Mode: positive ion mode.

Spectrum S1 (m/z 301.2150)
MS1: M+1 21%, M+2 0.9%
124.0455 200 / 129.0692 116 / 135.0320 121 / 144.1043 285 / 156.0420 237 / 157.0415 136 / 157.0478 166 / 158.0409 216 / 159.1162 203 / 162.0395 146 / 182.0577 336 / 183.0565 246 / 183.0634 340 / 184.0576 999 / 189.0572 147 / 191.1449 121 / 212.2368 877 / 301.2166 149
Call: Best ion formula, uncertain: C20H29O2+. Much of the strong signal is not assigned to this ion. Elutes at 434 s. Energy setting: 15.

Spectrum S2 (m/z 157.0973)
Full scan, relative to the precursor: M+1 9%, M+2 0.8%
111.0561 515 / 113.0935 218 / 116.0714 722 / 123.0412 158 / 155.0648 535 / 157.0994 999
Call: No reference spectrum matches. No confident formula. Losses from the precursor: C2H6O to 111.0561. Small ions: 116.0714 C5H10NO2+, 111.0561 C5H7N2O+. Elutes at 527 s. Energy setting: 15.

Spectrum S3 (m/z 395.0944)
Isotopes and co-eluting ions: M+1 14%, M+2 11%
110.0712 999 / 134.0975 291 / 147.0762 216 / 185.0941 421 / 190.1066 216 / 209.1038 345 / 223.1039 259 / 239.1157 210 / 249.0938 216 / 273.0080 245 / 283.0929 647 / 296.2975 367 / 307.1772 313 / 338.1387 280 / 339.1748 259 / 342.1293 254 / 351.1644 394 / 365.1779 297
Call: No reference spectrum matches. No confident formula. Small ions: 147.0762 C5H11N2O3+, 134.0975 C9H12N+. Elutes at 524 s. Energy setting: 15.

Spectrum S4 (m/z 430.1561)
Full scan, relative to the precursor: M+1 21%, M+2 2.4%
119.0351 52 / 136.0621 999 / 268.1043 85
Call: Tentatively Nc1ncnc2c1ncn2C1OC(CO)C(OC2OC(CO)C(O)C(O)C2O)C1O or a related isomer (C16H23N5O9, [M+H]+). Likely class: Purine nucleosides. Estimated probability 0.51. Elutes at 493 s. Energy setting: 15.
Fragment ions: m/z 136.0621 C5H6N5+; m/z 268.1043 C10H14N5O4+
Candidates for C16H23N5O9 [M+H]+, with the chance of each: Nc1ncnc2c1ncn2C1OC(CO)C(OC2OC(CO)C(O)C(O)C2O)C1O, p=0.24; Nc1ncnc2c1ncn2C1OC(COC2OC(CO)C(O)C(O)C2O)C(O)C1O (in silico), p=0.07; something else, p=0.69

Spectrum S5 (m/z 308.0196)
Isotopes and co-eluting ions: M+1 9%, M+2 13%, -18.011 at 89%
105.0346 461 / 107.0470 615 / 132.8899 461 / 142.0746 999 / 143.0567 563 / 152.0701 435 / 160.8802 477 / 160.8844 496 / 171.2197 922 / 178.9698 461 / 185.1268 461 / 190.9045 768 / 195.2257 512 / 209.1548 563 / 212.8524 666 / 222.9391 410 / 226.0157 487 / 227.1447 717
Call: Best ion formula, uncertain: C8H15KNO7S+. This ion alone may not settle the call. Much of the strong signal is not assigned to this ion. Elutes at 570 s. Energy setting: 15.

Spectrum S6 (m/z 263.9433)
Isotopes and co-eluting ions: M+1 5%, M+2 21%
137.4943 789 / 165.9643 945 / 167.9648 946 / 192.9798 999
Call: Best ion formula, uncertain: C4H5NNaO7P2+. A better scan would help confirm this. Much of the strong signal is not assigned to this ion. Elutes at 579 s. Energy setting: 15.

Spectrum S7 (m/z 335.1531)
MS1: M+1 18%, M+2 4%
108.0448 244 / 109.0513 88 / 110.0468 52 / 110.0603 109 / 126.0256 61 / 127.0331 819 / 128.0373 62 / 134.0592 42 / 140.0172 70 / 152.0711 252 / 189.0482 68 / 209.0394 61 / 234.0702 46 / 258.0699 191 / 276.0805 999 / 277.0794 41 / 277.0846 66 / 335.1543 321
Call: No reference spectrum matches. Tentative formulas, best first: C16H23N4O2S+ (score 0.32, explains 93%). Losses from the precursor: C3H9N to 276.0805. Elutes at 477 s. Energy setting: 15.

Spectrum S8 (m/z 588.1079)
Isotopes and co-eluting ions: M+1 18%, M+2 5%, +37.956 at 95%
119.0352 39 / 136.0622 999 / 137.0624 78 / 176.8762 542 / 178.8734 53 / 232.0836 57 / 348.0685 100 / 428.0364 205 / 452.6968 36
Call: Likely formula C17H27N5O14P2 ([M+H]+, ion C17H28N5O14P2+). Likely class: Purine nucleotides. Estimated probability 0.97. Elutes at 590 s. Energy setting: 15.
Fragment ions: m/z 136.0622 C5H6N5+
Candidates for C17H27N5O14P2 [M+H]+, with the chance of each: CCOC1OC(COP(=O)(O)OP(=O)(O)OCC2OC(n3cnc4c(N)ncnc43)C(O)C2O)C(O)C1O, p=0.19; CCC1OC(OP(=O)(O)OP(=O)(O)OCC2OC(n3cnc4c(N)ncnc43)C(O)C2O)C(O)C(O)C1O (in silico), p=0.06; something else, p=0.75

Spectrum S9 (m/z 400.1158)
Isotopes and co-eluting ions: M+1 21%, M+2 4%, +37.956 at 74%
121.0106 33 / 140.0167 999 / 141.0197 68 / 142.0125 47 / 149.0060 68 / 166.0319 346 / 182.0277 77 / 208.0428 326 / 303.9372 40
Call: Tentatively CC(=O)Nc1ccc(O)c(SCC(NC(=O)CCC(N)C(=O)O)C(=O)O)c1 or a related isomer (C16H21N3O7S, [M+H]+). Likely class: Carboxylic acids and derivatives. Estimated probability 0.52. Elutes at 595 s. Energy setting: 15.
Fragment ions: m/z 140.0167 C6H6NOS+; m/z 142.0125 C5H4NO4+; m/z 149.0060 C8H5OS+; m/z 166.0319 C8H8NOS+; m/z 182.0277 C8H8NO2S+; m/z 208.0428 C10H10NO2S+
Candidates for C16H21N3O7S [M+H]+, with the chance of each: CC(=O)Nc1ccc(O)c(SCC(NC(=O)CCC(N)C(=O)O)C(=O)O)c1, p=0.43; something else, p=0.57

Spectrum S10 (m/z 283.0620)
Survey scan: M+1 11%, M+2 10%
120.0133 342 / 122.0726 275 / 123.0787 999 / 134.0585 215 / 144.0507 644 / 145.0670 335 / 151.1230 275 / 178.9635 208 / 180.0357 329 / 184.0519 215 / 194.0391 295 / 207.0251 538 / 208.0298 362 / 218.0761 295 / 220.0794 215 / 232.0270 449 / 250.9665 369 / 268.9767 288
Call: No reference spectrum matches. No confident formula. Losses from the precursor: C2H5NO2 to 208.0298. Elutes at 554 s. Energy setting: 15.

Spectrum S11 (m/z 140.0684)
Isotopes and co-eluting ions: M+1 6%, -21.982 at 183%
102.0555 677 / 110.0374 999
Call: Best ion formula, uncertain: C5H11NNaO2+. This ion alone may not settle the call. Elutes at 453 s. Energy setting: 15.

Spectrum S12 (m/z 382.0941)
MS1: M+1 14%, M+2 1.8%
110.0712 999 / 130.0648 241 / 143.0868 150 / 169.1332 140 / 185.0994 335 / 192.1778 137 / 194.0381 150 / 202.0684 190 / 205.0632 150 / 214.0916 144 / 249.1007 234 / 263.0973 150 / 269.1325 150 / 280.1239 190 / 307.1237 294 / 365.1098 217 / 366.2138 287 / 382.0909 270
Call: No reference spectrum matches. No confident formula. Small ions: 143.0868 C11H11+, 130.0648 C9H8N+. Elutes at 528 s. Energy setting: 15.

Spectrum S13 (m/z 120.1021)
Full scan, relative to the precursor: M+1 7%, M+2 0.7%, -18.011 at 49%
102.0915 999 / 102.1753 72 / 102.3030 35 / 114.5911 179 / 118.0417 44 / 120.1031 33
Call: Best ion formula, uncertain: C5H14NO2+. A better scan would help confirm this. Estimated probability 0.90. Elutes at 501 s. Energy setting: 15.
Fragment ions: m/z 102.0915 C5H12NO+ (H2O lost); m/z 120.1031 C5H14NO2+ precursor

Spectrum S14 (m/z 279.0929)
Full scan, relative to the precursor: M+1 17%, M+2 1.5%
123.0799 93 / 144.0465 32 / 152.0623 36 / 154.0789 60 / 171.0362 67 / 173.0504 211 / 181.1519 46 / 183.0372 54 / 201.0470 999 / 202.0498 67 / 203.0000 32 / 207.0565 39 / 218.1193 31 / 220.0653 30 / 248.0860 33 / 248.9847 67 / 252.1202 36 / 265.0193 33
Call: Tentatively Triphenylphosphine oxide, O=P(c1ccccc1)(c1ccccc1)c1ccccc1 (C18H15OP, [M+H]+). Likely class: Benzene and substituted derivatives. A better scan would help confirm this. Estimated probability 0.52. Elutes at 604 s. Energy setting: 15.
Fragment ions: m/z 201.0470 C12H10OP+ (C6H6 lost)
Candidates for C18H15OP [M+H]+, with the chance of each: Triphenylphosphine oxide, O=P(c1ccccc1)(c1ccccc1)c1ccccc1, p=0.52; something else, p=0.48

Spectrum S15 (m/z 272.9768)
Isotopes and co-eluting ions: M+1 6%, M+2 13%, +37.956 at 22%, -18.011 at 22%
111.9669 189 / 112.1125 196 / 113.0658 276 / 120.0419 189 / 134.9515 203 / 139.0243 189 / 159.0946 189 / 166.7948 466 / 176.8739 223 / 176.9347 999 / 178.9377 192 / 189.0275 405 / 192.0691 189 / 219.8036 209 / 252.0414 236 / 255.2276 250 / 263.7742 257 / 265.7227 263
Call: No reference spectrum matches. No confident formula. Elutes at 564 s. Energy setting: 15.

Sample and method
Acquired on: Waters SYNAPT G2-S
